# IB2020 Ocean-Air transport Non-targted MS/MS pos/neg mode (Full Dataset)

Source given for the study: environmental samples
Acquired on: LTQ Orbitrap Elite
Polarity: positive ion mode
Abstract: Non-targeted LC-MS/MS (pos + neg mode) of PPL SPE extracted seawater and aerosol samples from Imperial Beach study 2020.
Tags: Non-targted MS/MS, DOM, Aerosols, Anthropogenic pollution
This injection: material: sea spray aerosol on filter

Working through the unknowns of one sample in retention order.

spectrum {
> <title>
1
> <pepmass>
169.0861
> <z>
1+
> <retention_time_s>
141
66.022;1,
71.049;1 "C4H7O+ (C5H6O2 lost)",
81.070;2 "C6H9+ (C3H4O3 lost)",
84.114;1,
95.049;2 "C6H7O+ (C3H6O2 lost)",
95.085;3 "C7H11+ (C2H2O3 lost)",
99.043;1 "C5H7O2+ (C4H6O lost)",
105.069;1 "C8H9+ (CH2O2 + H2O lost)",
107.048;1,
107.085;1 "C8H11+ (CH2O3 lost)",
109.028;2 "C6H5O2+ (C3H8O lost)",
109.064;12 "C7H9O+ (C2H4O2 lost)",
111.044;4 "C6H7O2+ (C3H6O lost)",
113.059;1,
123.044;2 "C7H7O2+ (C2H6O lost)",
123.080;11 "C8H11O+ (CH2O2 lost)",
123.116;1,
127.039;1 "C6H7O3+ (C3H6 lost)",
127.075;8 "C7H11O2+ (C2H2O lost)",
133.064;1 "C9H9O+ (2 H2O lost)",
137.023;1,
137.059;2 "C8H9O2+ (CH4O lost)",
141.054;8 "C7H9O3+ (C2H4 lost)",
141.090;5 "C8H13O2+ (CO lost)",
151.038;1,
151.075;17 "C9H11O2+ (H2O lost)",
151.111;1,
151.123;1,
152.078;1,
154.026;1,
157.007;1,
160.057;3,
169.085;100 "precursor"
}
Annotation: C9H13O3+; most likely C9H12O3 as [M+H]+. No structure assigned. Confidence 0.82.
Possible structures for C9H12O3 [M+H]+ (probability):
3-methyl-2-(3-oxobutyl)-2H-furan-5-one, CC(=O)CCC1OC(=O)C=C1C: 0.13
3,5-dimethyl-5-(2-oxopropyl)furan-2-one, CC(=O)CC1(C)C=C(C)C(=O)O1: 0.04
8-oxaspiro[4.5]decane-7,9-dione, O=C1CC2(CCCC2)CC(=O)O1: 0.03
something else: 0.80

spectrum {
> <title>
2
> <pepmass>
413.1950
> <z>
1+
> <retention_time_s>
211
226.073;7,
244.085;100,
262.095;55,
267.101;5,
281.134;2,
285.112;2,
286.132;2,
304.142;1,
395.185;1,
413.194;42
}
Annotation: No formula scored well. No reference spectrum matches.

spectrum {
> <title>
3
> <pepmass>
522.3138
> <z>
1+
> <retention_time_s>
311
56.977;1,
61.893;1,
86.921;1,
94.858;1,
123.079;1,
137.168;1,
139.907;1,
193.130;2 "C9H18N2NaO+",
331.170;2 "C14H28NaO7+",
335.193;22 "C16H28N2NaO4+",
363.224;19 "C18H32N2NaO4+",
363.266;1,
366.019;1,
377.337;1,
436.450;1,
522.313;100 "precursor"
}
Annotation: C25H45N3NaO7+; most likely C25H45N3O7 as [M+Na]+. No structure assigned. This ion alone may not settle the call. Confidence 0.74.

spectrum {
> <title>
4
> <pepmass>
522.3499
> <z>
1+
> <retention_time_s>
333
194.231;1,
335.229;14 "C17H32N2NaO3+",
352.144;1,
363.224;14 "C18H32N2NaO4+",
429.226;1,
470.233;1,
522.350;100 "precursor"
}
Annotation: Ion formula probably C26H49N3NaO6+. Confidence 0.51.

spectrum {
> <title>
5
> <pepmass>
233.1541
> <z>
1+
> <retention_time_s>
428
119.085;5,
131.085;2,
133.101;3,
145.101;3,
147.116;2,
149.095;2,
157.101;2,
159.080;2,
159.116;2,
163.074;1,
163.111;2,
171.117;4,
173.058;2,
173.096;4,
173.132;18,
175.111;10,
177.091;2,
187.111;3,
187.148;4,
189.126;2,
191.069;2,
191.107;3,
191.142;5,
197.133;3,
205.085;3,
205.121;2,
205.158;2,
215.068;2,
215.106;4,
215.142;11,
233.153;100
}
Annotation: Losses from the precursor: H2O to 215.142, 2 H2O to 197.133, CH2O2 to 187.148, C2H4O2 to 173.132. Low-mass fragments fit 173.132 C13H17+, 171.117 C13H15+, 163.111 C11H15O+, 159.116 C12H15+, 157.101 C12H13+, 147.116 C11H15+, 145.101 C11H13+, 133.101 C10H13+, 131.085 C10H11+, 119.085 C9H11+. No formula scored well. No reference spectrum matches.

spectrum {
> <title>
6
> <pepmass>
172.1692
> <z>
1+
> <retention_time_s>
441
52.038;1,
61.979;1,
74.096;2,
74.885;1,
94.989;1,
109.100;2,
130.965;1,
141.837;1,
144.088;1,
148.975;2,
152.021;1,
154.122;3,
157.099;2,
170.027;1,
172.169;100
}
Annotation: Ion formula probably C10H22NO+. This spectrum alone may not be enough to confirm it.

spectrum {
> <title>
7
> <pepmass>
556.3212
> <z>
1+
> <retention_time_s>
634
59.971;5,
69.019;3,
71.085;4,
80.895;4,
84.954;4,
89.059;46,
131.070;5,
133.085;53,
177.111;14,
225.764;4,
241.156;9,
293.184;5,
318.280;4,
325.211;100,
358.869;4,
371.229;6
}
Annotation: Low-mass fragments fit 133.085 C6H13O3+, 89.059 C4H9O2+. Often a marker: 133.085 (polyethylene glycol unit), 89.059 (polyethylene glycol unit); isomers are possible. Tentative formulas, best first: C27H46N3O9+ (score 0.14, explains 74%). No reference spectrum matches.

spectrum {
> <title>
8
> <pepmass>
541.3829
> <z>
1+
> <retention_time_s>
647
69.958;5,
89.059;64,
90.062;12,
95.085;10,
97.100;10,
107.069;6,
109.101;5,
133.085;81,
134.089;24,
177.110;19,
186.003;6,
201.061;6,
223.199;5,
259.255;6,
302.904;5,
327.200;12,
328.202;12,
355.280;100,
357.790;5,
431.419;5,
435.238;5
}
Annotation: Low-mass fragments fit 133.085 C6H13O3+, 109.101 C8H13+, 107.069 C4H11O3+, 95.085 C7H11+, 89.059 C4H9O2+. Often a marker: 133.085 (polyethylene glycol unit), 89.059 (polyethylene glycol unit); isomers are possible. No formula scored well. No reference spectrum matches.
